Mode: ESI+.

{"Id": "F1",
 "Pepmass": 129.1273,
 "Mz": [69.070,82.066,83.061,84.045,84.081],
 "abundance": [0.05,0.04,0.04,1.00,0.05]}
Best ion formula, uncertain: C8H17O+. This ion alone may not settle the call. Much of the strong signal is not assigned to this ion. The spectrum may be mixed. Eluted at 414 s. CE 30.

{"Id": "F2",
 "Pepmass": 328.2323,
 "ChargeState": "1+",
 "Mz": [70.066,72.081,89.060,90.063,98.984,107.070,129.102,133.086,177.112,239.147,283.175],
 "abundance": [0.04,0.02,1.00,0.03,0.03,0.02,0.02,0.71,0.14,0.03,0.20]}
Best ion formula, uncertain: C14H34NO7+. Confidence 0.67. Eluted at 414 s. CE 30.
Peak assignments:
- 283.175 C12H27O7+ loss of C2H7N
- 177.112 C8H17O4+ loss of C6H17NO3
- 133.086 C6H13O3+ loss of C8H21NO4
- 89.060 C4H9O2+
Candidates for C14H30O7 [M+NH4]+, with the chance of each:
- 51% CCOCCOCCOCCOCCOCCOCCO
- 49% not listed

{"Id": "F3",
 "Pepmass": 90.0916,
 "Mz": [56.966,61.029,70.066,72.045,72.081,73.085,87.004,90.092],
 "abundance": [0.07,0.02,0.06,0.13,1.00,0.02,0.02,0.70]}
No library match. No formula scored well. Losses from the precursor: H2O to 72.081. By mass alone: 72.081 C4H10N+. The spectrum may be mixed. Eluted at 416 s. CE 30.

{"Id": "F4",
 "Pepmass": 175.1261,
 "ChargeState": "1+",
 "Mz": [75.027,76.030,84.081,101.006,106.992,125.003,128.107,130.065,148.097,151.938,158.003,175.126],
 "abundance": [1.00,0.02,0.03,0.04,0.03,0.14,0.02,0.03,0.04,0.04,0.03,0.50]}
Likely formula C8H18N2S ([M+H]+, ion C8H19N2S+). Confidence 0.71. Eluted at 413 s. CE 30.
Peak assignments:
- 175.126 precursor
- 75.027 C3H7S+ loss of C5H12N2
Candidates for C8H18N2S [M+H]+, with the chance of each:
- 39% N-(2-methylsulfanylethyl)piperidin-4-amine, CSCCNC1CCNCC1
- 61% not listed

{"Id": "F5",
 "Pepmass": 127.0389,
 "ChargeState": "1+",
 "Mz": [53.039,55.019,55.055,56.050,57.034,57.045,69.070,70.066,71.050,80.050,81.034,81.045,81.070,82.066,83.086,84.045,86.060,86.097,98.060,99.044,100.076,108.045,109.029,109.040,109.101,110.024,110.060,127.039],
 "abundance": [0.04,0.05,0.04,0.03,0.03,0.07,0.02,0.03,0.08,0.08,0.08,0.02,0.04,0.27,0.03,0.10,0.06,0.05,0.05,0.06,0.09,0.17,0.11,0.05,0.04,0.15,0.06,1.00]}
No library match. No formula scored well. Losses from the precursor: H2O to 109.029, CO to 99.044, CH2O2 to 81.034, C2H2O3 to 53.039. By mass alone: 109.029 C6H5O2+, 99.044 C5H7O2+, 81.045 C4H5N2+, 81.034 C5H5O+, 71.050 C4H7O+. Eluted at 414 s. CE 30.

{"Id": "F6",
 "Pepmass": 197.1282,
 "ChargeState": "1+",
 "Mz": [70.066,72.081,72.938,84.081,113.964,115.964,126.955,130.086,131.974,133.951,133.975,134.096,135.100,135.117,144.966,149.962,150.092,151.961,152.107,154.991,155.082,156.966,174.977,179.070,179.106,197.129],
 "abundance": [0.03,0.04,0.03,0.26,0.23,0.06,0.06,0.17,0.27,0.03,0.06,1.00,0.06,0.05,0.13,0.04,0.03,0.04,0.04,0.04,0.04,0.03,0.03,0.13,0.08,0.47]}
Likely formula C10H13NO2 ([M+NH4]+, ion C10H17N2O2+). Confidence 0.85. Eluted at 413 s. CE 30.
Peak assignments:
- 197.129 precursor
- 134.096 C9H12N+ loss of CH5NO2
- 130.086 C6H12NO2+ loss of C4H5N
- 84.081 C5H10N+ loss of C5H7NO2

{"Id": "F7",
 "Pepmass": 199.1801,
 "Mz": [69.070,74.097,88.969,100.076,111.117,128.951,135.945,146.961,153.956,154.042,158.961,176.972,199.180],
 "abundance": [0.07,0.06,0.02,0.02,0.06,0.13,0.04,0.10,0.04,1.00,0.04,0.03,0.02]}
Best ion formula, uncertain: C11H23N2O+. This spectrum alone may not be enough to confirm it. Much of the strong signal is not assigned to this ion. The spectrum may be mixed. Eluted at 412 s. CE 30.

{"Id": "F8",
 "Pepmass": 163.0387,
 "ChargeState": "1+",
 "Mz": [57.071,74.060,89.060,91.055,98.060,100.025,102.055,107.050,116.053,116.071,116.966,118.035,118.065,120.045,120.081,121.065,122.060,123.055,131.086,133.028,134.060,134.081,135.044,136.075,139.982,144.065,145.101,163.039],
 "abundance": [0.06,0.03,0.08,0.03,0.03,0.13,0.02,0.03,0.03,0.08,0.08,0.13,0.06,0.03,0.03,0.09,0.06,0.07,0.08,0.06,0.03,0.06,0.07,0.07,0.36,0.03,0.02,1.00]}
Best ion formula, uncertain: C9H7O3+. This ion alone may not settle the call. The spectrum may be mixed. Eluted at 414 s. CE 30.

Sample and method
Species: Mus musculus
Mass spectrometer: Thermo Q Exactive Orbitrap
Study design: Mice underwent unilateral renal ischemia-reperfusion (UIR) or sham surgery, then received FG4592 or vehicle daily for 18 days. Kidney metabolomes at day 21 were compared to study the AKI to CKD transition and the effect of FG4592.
Method: positive mode
Strain: C57BL/6
Material: kidney
Time: day 21 after surgery
Treatment: unilateral ischemia-reperfusion (UIR)
Project: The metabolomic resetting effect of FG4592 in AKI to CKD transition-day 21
